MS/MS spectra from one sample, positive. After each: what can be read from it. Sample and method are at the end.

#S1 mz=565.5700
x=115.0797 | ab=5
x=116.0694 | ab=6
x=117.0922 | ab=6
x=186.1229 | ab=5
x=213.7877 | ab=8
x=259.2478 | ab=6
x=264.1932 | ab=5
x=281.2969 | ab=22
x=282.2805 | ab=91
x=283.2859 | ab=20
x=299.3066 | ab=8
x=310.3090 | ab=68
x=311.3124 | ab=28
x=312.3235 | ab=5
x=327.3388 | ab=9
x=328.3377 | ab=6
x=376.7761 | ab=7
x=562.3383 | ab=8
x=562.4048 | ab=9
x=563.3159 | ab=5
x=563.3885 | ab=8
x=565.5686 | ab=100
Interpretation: Tentative composition C36H73N2O2+. A better scan would help confirm this. Eluted at 8.9 min.

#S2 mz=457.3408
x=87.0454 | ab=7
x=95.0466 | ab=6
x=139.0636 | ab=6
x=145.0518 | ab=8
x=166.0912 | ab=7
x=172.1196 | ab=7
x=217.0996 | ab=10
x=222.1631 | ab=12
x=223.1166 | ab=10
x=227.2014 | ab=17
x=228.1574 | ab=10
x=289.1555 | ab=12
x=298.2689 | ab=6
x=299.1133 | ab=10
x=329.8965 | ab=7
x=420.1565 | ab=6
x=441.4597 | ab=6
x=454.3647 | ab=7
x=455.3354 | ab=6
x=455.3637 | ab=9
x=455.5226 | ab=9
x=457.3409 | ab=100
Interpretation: Tentative composition C28H45N2O3+. A better scan would help confirm this. Eluted at 8.8 min.

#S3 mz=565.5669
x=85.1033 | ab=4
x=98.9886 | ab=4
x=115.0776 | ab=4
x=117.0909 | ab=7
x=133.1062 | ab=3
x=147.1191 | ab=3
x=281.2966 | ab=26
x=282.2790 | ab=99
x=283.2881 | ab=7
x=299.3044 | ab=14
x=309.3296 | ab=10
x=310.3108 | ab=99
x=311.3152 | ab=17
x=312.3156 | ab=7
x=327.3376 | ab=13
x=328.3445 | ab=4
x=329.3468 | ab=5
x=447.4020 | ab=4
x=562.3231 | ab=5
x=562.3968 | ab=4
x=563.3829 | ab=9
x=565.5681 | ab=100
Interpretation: [M+H]+ of C36H72N2O2; probably N-[2-(hexadecanoylamino)ethyl]octadecanamide, CCCCCCCCCCCCCCCCCC(=O)NCCNC(=O)CCCCCCCCCCCCCCC or a near isomer. Likely class: Fatty Acyls. (p = 0.77). Eluted at 8.9 min.
Candidates for C36H72N2O2 [M+H]+, with the chance of each: N-[2-(hexadecanoylamino)ethyl]octadecanamide, CCCCCCCCCCCCCCCCCC(=O)NCCNC(=O)CCCCCCCCCCCCCCC: 77% | not listed: 23%
Annotated peaks: m/z 117.0909 C6H13O2+ | m/z 282.2790 C18H36NO+ | m/z 299.3044 C18H39N2O+ | m/z 310.3108 C20H40NO+ | m/z 327.3376 C20H43N2O+ | m/z 565.5681 C36H73N2O2+ precursor

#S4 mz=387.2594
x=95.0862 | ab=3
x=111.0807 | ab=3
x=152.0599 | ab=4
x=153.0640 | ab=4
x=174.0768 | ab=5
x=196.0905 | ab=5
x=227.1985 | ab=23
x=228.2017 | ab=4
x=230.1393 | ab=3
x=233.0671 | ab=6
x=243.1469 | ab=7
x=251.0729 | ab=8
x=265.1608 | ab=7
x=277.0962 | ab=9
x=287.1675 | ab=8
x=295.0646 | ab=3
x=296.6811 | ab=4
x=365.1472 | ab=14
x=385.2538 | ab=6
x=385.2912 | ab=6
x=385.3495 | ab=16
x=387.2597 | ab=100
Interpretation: Low-mass fragments fit 111.0807 C7H11O+, 95.0862 C7H11+. Eluted at 9.0 min.

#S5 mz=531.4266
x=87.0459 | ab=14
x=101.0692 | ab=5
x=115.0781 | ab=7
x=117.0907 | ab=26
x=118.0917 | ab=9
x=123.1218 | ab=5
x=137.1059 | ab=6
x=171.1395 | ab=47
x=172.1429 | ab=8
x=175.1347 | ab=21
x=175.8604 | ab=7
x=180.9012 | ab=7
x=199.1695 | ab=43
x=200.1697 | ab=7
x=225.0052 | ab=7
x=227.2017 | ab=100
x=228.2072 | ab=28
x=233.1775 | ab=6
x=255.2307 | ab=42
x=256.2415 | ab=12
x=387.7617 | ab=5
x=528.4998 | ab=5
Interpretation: The ion is C30H59O7+. A better scan would help confirm this. Eluted at 8.8 min.

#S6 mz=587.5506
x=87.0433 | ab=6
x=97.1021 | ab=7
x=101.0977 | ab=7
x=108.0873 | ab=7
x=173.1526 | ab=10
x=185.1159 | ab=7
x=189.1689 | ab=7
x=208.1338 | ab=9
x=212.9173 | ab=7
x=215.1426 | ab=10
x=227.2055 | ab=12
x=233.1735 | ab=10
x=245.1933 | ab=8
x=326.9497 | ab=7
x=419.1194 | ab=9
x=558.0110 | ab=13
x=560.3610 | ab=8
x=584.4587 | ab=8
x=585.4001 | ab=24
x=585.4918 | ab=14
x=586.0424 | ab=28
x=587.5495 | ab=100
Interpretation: Tentative composition C36H72N2NaO2+. Another ion of the same compound would help confirm this. Eluted at 9.0 min.

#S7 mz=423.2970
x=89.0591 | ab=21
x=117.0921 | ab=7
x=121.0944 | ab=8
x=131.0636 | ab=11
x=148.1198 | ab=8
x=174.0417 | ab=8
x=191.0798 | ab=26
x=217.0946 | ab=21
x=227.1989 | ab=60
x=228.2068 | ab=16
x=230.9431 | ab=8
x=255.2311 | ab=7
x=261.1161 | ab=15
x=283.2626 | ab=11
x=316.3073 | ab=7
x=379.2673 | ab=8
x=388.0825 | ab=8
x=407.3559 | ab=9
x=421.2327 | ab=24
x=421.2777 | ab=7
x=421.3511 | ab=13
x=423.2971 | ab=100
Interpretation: Low-mass fragments fit 89.0591 C4H9O2+. Possible markers: 89.0591 (polyethylene glycol unit). Eluted at 8.9 min.

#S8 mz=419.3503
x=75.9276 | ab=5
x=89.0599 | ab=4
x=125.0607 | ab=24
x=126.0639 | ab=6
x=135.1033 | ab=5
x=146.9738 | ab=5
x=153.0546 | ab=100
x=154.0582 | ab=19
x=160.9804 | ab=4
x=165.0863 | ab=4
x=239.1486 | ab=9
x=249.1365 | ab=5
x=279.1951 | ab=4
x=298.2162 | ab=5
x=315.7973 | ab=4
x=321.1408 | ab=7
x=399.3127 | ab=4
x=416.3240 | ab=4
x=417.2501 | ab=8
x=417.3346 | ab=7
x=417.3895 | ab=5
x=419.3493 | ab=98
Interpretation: Likely formula C27H46O3 ([M+H]+, ion C27H47O3+). A better scan would help confirm this. (p = 0.71). Eluted at 9.0 min.
Annotated peaks: m/z 153.0546 C8H9O3+ | m/z 279.1951 C17H27O3+ | m/z 419.3493 C27H47O3+ precursor

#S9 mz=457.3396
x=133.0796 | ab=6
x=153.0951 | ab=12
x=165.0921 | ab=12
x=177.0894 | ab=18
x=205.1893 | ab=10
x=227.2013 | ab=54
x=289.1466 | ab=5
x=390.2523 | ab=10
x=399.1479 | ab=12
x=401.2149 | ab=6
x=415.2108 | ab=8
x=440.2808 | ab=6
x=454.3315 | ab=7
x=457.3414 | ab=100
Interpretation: Tentative composition C28H45N2O3+. A better scan would help confirm this. Eluted at 8.8 min.

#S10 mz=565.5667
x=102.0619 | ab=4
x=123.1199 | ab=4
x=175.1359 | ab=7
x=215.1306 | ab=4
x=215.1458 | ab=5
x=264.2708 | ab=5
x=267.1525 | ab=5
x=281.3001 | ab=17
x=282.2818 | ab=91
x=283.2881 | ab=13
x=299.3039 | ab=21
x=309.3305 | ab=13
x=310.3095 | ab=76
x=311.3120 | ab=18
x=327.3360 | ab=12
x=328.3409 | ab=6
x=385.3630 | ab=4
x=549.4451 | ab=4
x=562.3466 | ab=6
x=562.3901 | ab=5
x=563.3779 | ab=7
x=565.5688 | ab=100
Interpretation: The ion is C36H73N2O2+. A better scan would help confirm this. Eluted at 8.9 min.

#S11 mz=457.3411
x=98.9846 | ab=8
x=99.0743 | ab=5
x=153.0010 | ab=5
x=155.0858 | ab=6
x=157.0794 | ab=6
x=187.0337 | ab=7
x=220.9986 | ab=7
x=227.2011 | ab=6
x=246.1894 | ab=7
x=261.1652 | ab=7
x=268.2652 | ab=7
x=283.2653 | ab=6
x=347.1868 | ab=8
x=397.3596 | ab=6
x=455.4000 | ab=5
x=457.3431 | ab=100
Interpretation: Tentative composition C28H45N2O3+. A better scan would help confirm this. Eluted at 9.0 min.

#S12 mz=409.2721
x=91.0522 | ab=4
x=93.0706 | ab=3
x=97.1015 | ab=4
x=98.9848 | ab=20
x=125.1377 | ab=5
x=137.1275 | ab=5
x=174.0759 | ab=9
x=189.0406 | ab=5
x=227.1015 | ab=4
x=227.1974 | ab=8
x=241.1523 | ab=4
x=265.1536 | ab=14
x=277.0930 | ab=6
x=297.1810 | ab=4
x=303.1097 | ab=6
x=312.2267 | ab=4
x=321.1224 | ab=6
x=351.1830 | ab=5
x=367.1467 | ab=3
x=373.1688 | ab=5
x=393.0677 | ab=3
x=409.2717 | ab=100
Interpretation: Low-mass fragments fit 97.1015 C7H13+, 93.0706 C7H9+. Eluted at 8.9 min.

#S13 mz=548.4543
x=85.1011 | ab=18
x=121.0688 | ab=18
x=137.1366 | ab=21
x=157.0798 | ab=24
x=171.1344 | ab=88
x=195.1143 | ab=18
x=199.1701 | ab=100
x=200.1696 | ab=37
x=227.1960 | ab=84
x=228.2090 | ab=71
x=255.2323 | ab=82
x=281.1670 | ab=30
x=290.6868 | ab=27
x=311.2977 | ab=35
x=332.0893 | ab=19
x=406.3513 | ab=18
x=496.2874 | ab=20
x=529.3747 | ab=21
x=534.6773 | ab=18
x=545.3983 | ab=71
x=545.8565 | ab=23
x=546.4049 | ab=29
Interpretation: Tentative composition C30H62NO7+. A better scan would help confirm this. Some main peaks are unassigned, so the spectrum may be mixed. Eluted at 8.8 min.

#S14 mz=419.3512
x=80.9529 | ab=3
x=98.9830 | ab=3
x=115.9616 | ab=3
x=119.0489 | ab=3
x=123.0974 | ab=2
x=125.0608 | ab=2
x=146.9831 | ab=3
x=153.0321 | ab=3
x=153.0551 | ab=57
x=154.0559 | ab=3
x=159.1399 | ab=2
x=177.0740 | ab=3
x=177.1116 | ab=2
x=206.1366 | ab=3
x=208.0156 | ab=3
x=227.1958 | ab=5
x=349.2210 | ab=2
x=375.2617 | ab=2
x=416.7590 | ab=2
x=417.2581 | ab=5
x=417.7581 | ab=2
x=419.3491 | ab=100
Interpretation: Tentative composition C27H47O3+. (p = 0.64). Eluted at 9.0 min.
Candidates for C27H46O3 [M+H]+, with the chance of each: methyl 4-nonadecoxybenzoate, CCCCCCCCCCCCCCCCCCCOc1ccc(C(=O)OC)cc1: 10% | not listed: 90%
Annotated peaks: m/z 119.0489 C8H7O+ | m/z 153.0551 C8H9O3+ | m/z 419.3491 C27H47O3+ precursor

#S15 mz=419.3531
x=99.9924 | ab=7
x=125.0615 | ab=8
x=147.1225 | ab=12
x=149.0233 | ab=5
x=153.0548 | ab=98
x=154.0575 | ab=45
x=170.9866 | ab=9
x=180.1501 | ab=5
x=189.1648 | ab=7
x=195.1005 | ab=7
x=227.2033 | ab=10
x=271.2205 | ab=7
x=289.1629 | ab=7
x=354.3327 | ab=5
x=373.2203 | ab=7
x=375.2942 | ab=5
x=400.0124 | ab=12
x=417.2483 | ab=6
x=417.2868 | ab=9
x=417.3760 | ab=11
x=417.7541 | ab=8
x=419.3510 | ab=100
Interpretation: Tentative composition C27H47O3+. (p = 0.53). Eluted at 9.0 min.
Annotated peaks: m/z 153.0548 C8H9O3+ | m/z 195.1005 C11H15O3+ | m/z 419.3510 C27H47O3+ precursor

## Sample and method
Species: Homo sapiens
MS platform: maXis impact HD
This injection: material: stool (fecal swab); extract: 90% ethanol-water; method: reverse-phase C18 LC-MS, maXis Impact HD qTOF
Project: American Gut Phase 1 - Metabolomics
Accession: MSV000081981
